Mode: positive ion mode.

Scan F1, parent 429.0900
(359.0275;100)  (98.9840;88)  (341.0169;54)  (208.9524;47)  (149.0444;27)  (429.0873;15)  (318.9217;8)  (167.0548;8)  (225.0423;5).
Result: Reads as siloxane background ion. Confidence 0.95. RT 67 s.

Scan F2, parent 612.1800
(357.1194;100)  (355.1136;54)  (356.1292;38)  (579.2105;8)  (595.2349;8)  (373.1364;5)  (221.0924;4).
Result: Reads as siloxane background ion. A better scan would help confirm this. Confidence 0.92. RT 9 s.

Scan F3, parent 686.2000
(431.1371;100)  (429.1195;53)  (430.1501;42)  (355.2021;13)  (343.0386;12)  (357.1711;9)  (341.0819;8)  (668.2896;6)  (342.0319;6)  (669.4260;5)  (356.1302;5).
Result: Reads as siloxane background ion. A better scan would help confirm this. Confidence 0.93. RT 23 s.

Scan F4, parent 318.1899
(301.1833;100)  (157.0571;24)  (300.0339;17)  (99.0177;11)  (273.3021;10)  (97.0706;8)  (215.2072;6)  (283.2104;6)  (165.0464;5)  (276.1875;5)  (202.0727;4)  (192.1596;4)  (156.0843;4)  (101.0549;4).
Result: Composition C15H28NO6+; not identified further. A better scan would help confirm this. Some main peaks are unassigned, so the spectrum may be mixed. RT 49 s.

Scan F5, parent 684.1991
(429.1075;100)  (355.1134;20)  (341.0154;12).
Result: Reads as siloxane background ion. A better scan would help confirm this. Confidence 0.93. RT 11 s.

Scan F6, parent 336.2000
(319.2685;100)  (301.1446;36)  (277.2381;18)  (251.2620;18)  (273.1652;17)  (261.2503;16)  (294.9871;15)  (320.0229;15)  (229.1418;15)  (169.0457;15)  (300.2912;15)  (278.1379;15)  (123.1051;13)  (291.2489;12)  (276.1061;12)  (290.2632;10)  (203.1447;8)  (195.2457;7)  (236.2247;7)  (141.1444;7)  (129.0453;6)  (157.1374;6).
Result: Tentative composition C15H30NO7+. This ion alone may not settle the call. Some main peaks are unassigned, so the spectrum may be mixed. RT 51 s.

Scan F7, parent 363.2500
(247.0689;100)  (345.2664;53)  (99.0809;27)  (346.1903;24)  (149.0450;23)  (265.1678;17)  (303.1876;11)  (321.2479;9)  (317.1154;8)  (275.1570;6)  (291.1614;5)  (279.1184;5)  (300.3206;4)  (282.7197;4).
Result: Tentative composition C22H35O4+. A better scan would help confirm this. Some main peaks are unassigned, so the spectrum may be mixed. RT 26 s.

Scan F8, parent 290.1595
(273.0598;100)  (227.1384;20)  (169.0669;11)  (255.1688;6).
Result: Composition C13H24NO6+; not identified further. A better scan would help confirm this. Some main peaks are unassigned, so the spectrum may be mixed. RT 56 s.

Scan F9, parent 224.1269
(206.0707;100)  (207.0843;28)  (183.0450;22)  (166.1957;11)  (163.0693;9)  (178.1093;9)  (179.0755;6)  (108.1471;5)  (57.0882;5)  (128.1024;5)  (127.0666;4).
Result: Tentative composition C12H18NO3+. A better scan would help confirm this. Some main peaks are unassigned, so the spectrum may be mixed. RT 36 s.

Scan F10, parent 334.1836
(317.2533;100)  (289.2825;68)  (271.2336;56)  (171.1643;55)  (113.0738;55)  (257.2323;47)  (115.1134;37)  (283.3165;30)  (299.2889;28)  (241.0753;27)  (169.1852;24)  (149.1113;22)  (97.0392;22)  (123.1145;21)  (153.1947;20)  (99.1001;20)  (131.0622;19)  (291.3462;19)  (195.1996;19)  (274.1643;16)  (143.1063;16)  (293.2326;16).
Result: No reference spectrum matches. Formula: undetermined. Mass differences fit C2H4O2 to 274.1643. Small ions: 97.0392 C4H5N2O+. RT 21 s.

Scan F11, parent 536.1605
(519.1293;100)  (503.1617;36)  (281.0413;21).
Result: Reads as siloxane background ion. A better scan would help confirm this. Confidence 0.93. RT 6 s.

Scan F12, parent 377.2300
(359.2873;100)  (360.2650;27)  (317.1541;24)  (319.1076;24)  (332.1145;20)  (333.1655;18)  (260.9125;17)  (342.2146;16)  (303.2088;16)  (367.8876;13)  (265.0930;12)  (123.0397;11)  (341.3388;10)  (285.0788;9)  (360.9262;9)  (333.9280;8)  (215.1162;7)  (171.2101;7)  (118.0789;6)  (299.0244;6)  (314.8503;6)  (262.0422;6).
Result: Tentative composition C20H34NaO5+. A better scan would help confirm this. Some main peaks are unassigned, so the spectrum may be mixed. RT 30 s.

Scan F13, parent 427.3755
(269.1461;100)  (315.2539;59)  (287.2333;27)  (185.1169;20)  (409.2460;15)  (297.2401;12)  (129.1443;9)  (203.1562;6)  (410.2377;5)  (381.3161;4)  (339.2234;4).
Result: Tentative composition C26H51O4+. A better scan would help confirm this. Some main peaks are unassigned, so the spectrum may be mixed. RT 35 s.

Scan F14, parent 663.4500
(551.3269;100)(C34H48O4P+)  (495.2639;60)(C30H40O4P+)  (607.3883;57)(C38H56O4P+)  (663.4485;13)(C42H64O4P+ (precursor)).
Result: Likely Tris(2,4-di-tert-butylphenyl)phosphate, CC(C)(C)c1ccc(OP(=O)(Oc2ccc(C(C)(C)C)cc2C(C)(C)C)Oc2ccc(C(C)(C)C)cc2C(C)(C)C)c(C(C)(C)C)c1 (C42H63O4P, [M+H]+). Confidence 0.77. RT 30 s.
Structure candidates for C42H63O4P [M+H]+, most likely first: Tris(2,4-di-tert-butylphenyl)phosphate, CC(C)(C)c1ccc(OP(=O)(Oc2ccc(C(C)(C)C)cc2C(C)(C)C)Oc2ccc(C(C)(C)C)cc2C(C)(C)C)c(C(C)(C)C)c1, p=0.77 | something else, p=0.23

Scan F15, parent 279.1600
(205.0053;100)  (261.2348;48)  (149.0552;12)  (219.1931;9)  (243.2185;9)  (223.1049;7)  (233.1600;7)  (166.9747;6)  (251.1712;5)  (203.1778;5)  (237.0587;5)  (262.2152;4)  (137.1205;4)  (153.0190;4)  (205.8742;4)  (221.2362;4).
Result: Tentative composition C16H23O4+. A better scan would help confirm this. Some main peaks are unassigned, so the spectrum may be mixed. RT 18 s.

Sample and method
Species: Homo sapiens
Acquired on: LTQ Orbitrap Velos
Time: 48 h
Method: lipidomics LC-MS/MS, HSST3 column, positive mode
Treatment: mock infection (control)
Material: primary lung fibroblasts
Study: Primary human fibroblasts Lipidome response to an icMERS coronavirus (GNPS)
